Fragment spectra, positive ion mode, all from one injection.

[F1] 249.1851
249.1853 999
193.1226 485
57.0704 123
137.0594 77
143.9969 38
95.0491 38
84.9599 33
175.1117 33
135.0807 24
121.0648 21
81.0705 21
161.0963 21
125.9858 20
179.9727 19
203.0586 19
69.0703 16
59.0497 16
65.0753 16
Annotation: [M+H]+ of C16H24O2, probably 3',5'-Bis(tert-butyl)-4'-hydroxyacetophenone, CC(=O)c1cc(C(C)(C)C)c(O)c(C(C)(C)C)c1. It comes off at 9.1 min.
Possible structures for C16H24O2 [M+H]+ (probability): 3',5'-Bis(tert-butyl)-4'-hydroxyacetophenone, CC(=O)c1cc(C(C)(C)C)c(O)c(C(C)(C)C)c1 0.73; 1-(3,5-ditert-butyl-2-hydroxyphenyl)ethanone, CC(=O)c1cc(C(C)(C)C)cc(C(C)(C)C)c1O 0.03; 7-tert-butyl-2,2,8-trimethyl-3,4-dihydrochromen-6-ol, Cc1c2c(cc(O)c1C(C)(C)C)CCC(C)(C)O2 0.03; none of these 0.21
Fragment ions: m/z 249.1853 precursor; m/z 193.1226 C12H17O2+ loss of C4H8; m/z 175.1117 C12H15O+ loss of C4H10O; m/z 161.0963 C11H13O+ loss of C5H12O; m/z 137.0594 C8H9O2+; m/z 135.0807 C9H11O+; m/z 121.0648 C8H9O+; m/z 95.0491 C6H7O+; m/z 81.0705 C6H9+; m/z 57.0704 C4H9+

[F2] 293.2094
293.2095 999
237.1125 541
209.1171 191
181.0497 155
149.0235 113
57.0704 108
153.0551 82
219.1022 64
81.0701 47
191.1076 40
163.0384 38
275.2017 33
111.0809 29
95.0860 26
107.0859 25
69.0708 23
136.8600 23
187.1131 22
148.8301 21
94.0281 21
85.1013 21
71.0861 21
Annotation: The ion is C16H30NaO3+. This ion alone may not settle the call. It comes off at 9.1 min.

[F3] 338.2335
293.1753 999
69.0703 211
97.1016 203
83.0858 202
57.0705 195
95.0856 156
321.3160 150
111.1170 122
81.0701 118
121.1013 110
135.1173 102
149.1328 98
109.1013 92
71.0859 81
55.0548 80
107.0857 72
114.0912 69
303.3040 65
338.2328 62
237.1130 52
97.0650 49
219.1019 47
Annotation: Candidate ion formulas, none certain: C19H32NO4+, score 0.61. If C19H32NO4+: fragment formulas: 293.1753 C17H25O4+, 237.1130 C13H17O4+, 149.1328 C11H17+, 135.1173 C10H15+, 121.1013 C9H13+, 111.1170 C8H15+, 109.1013 C8H13+, 107.0857 C8H11+, 97.1016 C7H13+, 97.0650 C6H9O+, 95.0856 C7H11+, 83.0858 C6H11+, 81.0701 C6H9+, 71.0859 C5H11+, 69.0703 C5H9+, 57.0705 C4H9+, 55.0548 C4H7+. Losses from the precursor: C2H7N to 293.1753. It comes off at 9.1 min.

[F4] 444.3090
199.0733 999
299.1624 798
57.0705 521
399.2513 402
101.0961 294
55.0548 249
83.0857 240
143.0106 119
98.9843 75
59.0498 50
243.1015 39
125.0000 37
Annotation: C20H47NO7P+; most likely C20H43O7P as [M+NH4]+. No structure assigned. Class: Organic phosphoric acids and derivatives. It comes off at 9.2 min.
Fragment ions: m/z 399.2513 C18H40O7P+ loss of C2H7N; m/z 299.1624 C12H28O6P+; m/z 199.0733 C6H16O5P+; m/z 143.0106 C2H8O5P+; m/z 101.0961 C6H13O+; m/z 98.9843 H4O4P+; m/z 83.0857 C6H11+; m/z 59.0498 C3H7O+; m/z 57.0705 C4H9+; m/z 55.0548 C4H7+

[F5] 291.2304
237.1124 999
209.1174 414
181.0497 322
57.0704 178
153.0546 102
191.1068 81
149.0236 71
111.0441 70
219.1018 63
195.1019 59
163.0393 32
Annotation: Ion formula probably C17H32NaO2+. This ion alone may not settle the call. Some main peaks are unassigned, so the spectrum may be mixed. It comes off at 9.3 min.

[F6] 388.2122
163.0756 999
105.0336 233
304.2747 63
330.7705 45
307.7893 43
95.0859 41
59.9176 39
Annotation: Ion formula probably C22H30NO5+. It comes off at 9.3 min.
Fragment ions: m/z 163.0756 C10H11O2+; m/z 105.0336 C7H5O+; m/z 95.0859 C7H11+

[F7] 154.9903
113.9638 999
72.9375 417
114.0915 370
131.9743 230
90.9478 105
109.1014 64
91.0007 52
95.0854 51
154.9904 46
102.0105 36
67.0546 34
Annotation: Probably not a sample metabolite as such: iron adduct ion, FeC4H7N2O+. It comes off at 9.4 min.

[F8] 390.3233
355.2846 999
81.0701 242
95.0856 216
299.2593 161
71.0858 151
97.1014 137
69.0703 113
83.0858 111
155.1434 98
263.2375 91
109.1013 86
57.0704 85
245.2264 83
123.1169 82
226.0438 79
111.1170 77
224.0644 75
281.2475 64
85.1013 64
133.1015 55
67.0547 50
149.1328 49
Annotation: Probably MG 18:1;O, C21H40O5, as [M+NH4]+. It comes off at 9.4 min.
Fragment ions: m/z 355.2846 C21H39O4+ loss of H2O + NH3; m/z 299.2593 C18H35O3+ loss of C3H9NO2; m/z 281.2475 C18H33O2+; m/z 263.2375 C18H31O+; m/z 245.2264 C18H29+; m/z 155.1434 C10H19O+; m/z 149.1328 C11H17+; m/z 133.1015 C10H13+; m/z 123.1169 C9H15+; m/z 111.1170 C8H15+; m/z 109.1013 C8H13+; m/z 97.1014 C7H13+; m/z 95.0856 C7H11+; m/z 85.1013 C6H13+; m/z 83.0858 C6H11+; m/z 81.0701 C6H9+; m/z 71.0858 C5H11+; m/z 69.0703 C5H9+; m/z 67.0547 C5H7+; m/z 57.0704 C4H9+

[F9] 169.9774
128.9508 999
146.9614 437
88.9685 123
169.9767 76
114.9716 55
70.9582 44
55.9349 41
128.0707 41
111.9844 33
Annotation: Reads as inorganic or metal-containing ion. It comes off at 9.4 min.

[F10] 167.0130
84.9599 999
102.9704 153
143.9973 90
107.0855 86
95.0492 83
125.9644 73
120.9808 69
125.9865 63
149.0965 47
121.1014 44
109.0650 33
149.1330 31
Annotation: Probably not a sample metabolite as such: calcium adduct ion, CaC5H7N2O2+. It comes off at 9.4 min.

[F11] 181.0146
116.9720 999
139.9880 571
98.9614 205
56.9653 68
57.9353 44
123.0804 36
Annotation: Reads as inorganic or metal-containing ion. It comes off at 9.5 min.

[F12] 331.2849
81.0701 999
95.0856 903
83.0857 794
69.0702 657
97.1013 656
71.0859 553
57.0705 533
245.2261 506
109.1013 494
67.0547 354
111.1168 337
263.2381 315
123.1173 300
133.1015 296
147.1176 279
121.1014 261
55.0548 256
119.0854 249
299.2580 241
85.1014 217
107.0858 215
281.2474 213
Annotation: [M+H]+ of C19H38O4; a weak lead is methyl 10,18-dihydroxyoctadecanoate, COC(=O)CCCCCCCCC(O)CCCCCCCCO or something close to it. Class: Fatty Acyls. It comes off at 9.5 min.
Possible structures for C19H38O4 [M+H]+ (probability): methyl 9,18-dihydroxyoctadecanoate, COC(=O)CCCCCCCC(O)CCCCCCCCCO 0.18; methyl 10,18-dihydroxyoctadecanoate, COC(=O)CCCCCCCCC(O)CCCCCCCCO 0.16; methyl 9,10-dihydroxyoctadecanoate, CCCCCCCCC(O)C(O)CCCCCCCC(=O)OC 0.04; none of these 0.62
Fragment ions: m/z 299.2580 C18H35O3+ loss of CH4O; m/z 281.2474 C18H33O2+ loss of CH6O2; m/z 263.2381 C18H31O+ loss of CH8O3; m/z 245.2261 C18H29+ loss of CH10O4; m/z 147.1176 C11H15+; m/z 133.1015 C10H13+; m/z 123.1173 C9H15+; m/z 121.1014 C9H13+; m/z 119.0854 C9H11+; m/z 111.1168 C8H15+; m/z 109.1013 C8H13+; m/z 107.0858 C8H11+; m/z 97.1013 C7H13+; m/z 95.0856 C7H11+; m/z 85.1014 C6H13+; m/z 83.0857 C6H11+; m/z 81.0701 C6H9+; m/z 71.0859 C5H11+; m/z 69.0702 C5H9+; m/z 67.0547 C5H7+; m/z 57.0705 C4H9+; m/z 55.0548 C4H7+

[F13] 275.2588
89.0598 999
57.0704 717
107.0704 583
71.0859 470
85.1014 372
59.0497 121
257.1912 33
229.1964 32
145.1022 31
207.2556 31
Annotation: [M+H]+ of C16H34O3; probably 2-(2-dodecoxyethoxy)ethanol, CCCCCCCCCCCCOCCOCCO or a near isomer. Class: Organooxygen compounds. It comes off at 9.6 min.
Possible structures for C16H34O3 [M+H]+ (probability): 2-(2-dodecoxyethoxy)ethanol, CCCCCCCCCCCCOCCOCCO 0.77; none of these 0.23
Fragment ions: m/z 107.0704 C4H11O3+; m/z 85.1014 C6H13+; m/z 71.0859 C5H11+; m/z 59.0497 C3H7O+; m/z 57.0704 C4H9+

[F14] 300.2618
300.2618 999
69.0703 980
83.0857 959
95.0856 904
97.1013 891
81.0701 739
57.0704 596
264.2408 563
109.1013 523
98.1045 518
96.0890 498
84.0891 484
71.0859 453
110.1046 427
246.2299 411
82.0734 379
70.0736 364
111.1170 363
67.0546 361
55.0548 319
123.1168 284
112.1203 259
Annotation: [M+H]+ of C18H34O3; a weak lead is 5-Ketostearic acid, CCCCCCCCCCCCCC(=O)CCCC(=O)O or something close to it. Class: Fatty Acyls. The selected precursor is its M+1 isotope peak. It comes off at 9.6 min.

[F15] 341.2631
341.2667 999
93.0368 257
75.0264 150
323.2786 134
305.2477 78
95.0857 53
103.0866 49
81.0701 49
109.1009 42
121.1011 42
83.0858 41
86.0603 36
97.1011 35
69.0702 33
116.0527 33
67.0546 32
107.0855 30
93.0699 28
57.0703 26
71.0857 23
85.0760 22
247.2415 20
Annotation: Fragments with one fitting formula: 121.1011 C9H13+, 109.1009 C8H13+, 107.0855 C8H11+, 103.0866 C4H11N2O+, 97.1011 C7H13+, 95.0857 C7H11+, 93.0699 C7H9+, 86.0603 C4H8NO+, 85.0760 C4H9N2+, 83.0858 C6H11+, 81.0701 C6H9+, 71.0857 C5H11+, 69.0702 C5H9+, 67.0546 C5H7+, 57.0703 C4H9+. It comes off at 9.6 min.

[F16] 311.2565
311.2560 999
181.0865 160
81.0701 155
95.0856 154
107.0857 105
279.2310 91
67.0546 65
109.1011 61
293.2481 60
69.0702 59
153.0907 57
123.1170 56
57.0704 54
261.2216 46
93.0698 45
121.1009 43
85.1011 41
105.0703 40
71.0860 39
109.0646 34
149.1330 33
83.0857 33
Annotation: Ion formula probably C17H36NaO3+. This ion alone may not settle the call. It comes off at 9.7 min.
Fragment ions: m/z 311.2560 precursor; m/z 149.1330 C11H17+; m/z 123.1170 C9H15+; m/z 121.1009 C9H13+; m/z 109.1011 C8H13+; m/z 107.0857 C8H11+; m/z 95.0856 C7H11+; m/z 93.0698 C7H9+; m/z 85.1011 C6H13+; m/z 83.0857 C6H11+; m/z 81.0701 C6H9+; m/z 71.0860 C5H11+; m/z 69.0702 C5H9+; m/z 67.0546 C5H7+; m/z 57.0704 C4H9+

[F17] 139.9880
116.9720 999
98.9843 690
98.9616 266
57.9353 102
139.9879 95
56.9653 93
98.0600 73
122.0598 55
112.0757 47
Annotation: Reads as inorganic or metal-containing ion. It comes off at 9.7 min.

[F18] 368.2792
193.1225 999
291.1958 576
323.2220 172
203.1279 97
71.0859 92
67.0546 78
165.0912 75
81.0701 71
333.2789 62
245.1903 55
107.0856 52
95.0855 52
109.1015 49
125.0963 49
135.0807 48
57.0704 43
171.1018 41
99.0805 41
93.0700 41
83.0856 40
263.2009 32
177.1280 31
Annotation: Ion formula probably C21H38NO4+. It comes off at 9.7 min.
Fragment ions: m/z 323.2220 C19H31O4+ loss of C2H7N; m/z 291.1958 C18H27O3+ loss of C3H11NO; m/z 203.1279 C10H19O4+; m/z 193.1225 C12H17O2+; m/z 171.1018 C9H15O3+; m/z 165.0912 C10H13O2+; m/z 135.0807 C9H11O+; m/z 125.0963 C8H13O+; m/z 109.1015 C8H13+; m/z 107.0856 C8H11+; m/z 99.0805 C6H11O+; m/z 95.0855 C7H11+; m/z 93.0700 C7H9+; m/z 83.0856 C6H11+; m/z 81.0701 C6H9+; m/z 71.0859 C5H11+; m/z 67.0546 C5H7+; m/z 57.0704 C4H9+

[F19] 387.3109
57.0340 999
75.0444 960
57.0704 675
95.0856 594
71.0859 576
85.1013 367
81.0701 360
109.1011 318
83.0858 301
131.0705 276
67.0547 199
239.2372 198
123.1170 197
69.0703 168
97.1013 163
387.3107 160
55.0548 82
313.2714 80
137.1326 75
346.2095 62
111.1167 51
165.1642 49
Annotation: C22H43O5+; most likely C22H42O5 as [M+H]+. No structure assigned. Class: Glycerolipids. It comes off at 9.7 min.
Fragment ions: m/z 387.3107 precursor; m/z 239.2372 C16H31O+; m/z 165.1642 C12H21+; m/z 137.1326 C10H17+; m/z 131.0705 C6H11O3+; m/z 123.1170 C9H15+; m/z 111.1167 C8H15+; m/z 109.1011 C8H13+; m/z 97.1013 C7H13+; m/z 95.0856 C7H11+; m/z 85.1013 C6H13+; m/z 83.0858 C6H11+; m/z 81.0701 C6H9+; m/z 75.0444 C3H7O2+; m/z 71.0859 C5H11+; m/z 69.0703 C5H9+; m/z 67.0547 C5H7+; m/z 57.0704 C4H9+; m/z 57.0340 C3H5O+; m/z 55.0548 C4H7+

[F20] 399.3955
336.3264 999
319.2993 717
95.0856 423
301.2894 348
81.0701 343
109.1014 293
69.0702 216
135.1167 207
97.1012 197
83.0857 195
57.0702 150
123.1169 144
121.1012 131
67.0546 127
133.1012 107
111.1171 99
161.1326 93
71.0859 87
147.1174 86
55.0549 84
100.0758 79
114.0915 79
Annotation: Candidate ion formulas, none certain: C24H51N2O2+, score 0.24. Fragments with one fitting formula: 161.1326 C12H17+, 147.1174 C11H15+, 135.1167 C10H15+, 133.1012 C10H13+, 123.1169 C9H15+, 121.1012 C9H13+, 114.0915 C6H12NO+, 111.1171 C8H15+, 109.1014 C8H13+, 100.0758 C5H10NO+, 97.1012 C7H13+, 95.0856 C7H11+, 83.0857 C6H11+, 81.0701 C6H9+, 71.0859 C5H11+, 69.0702 C5H9+, 67.0546 C5H7+, 57.0702 C4H9+. It comes off at 9.7 min.

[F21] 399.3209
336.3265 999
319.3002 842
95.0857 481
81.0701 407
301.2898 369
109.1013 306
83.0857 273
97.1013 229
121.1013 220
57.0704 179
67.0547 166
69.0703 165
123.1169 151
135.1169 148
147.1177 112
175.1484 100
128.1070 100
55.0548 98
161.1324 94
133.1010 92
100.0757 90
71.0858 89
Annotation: Fragments with one fitting formula: 161.1324 C12H17+, 135.1169 C10H15+, 133.1010 C10H13+, 128.1070 C7H14NO+, 123.1169 C9H15+, 121.1013 C9H13+, 109.1013 C8H13+, 100.0757 C5H10NO+, 97.1013 C7H13+, 95.0857 C7H11+, 83.0857 C6H11+, 81.0701 C6H9+, 71.0858 C5H11+, 69.0703 C5H9+, 67.0547 C5H7+, 57.0704 C4H9+, 55.0548 C4H7+. It comes off at 9.8 min.

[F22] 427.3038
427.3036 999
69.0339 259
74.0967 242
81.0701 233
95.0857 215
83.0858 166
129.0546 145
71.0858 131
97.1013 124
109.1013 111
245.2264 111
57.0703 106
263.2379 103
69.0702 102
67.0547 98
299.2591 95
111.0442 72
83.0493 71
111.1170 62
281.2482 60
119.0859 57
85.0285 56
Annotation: Fragments with one fitting formula: 129.0546 C6H9O3+, 119.0859 C9H11+, 111.1170 C8H15+, 111.0442 C6H7O2+, 109.1013 C8H13+, 97.1013 C7H13+, 95.0857 C7H11+, 85.0285 C4H5O2+, 83.0858 C6H11+, 83.0493 C5H7O+, 81.0701 C6H9+, 74.0967 C4H12N+, 71.0858 C5H11+, 69.0702 C5H9+, 69.0339 C4H5O+, 67.0547 C5H7+, 57.0703 C4H9+. It comes off at 9.8 min.

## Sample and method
Organism: Mus musculus
Instrument: Q Exactive
Study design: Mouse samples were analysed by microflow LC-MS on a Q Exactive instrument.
Preparation in this study: Microflow LC on a Q Exactive.
Method: microflow LC, Q Exactive
Title: 07192021 samples QE data
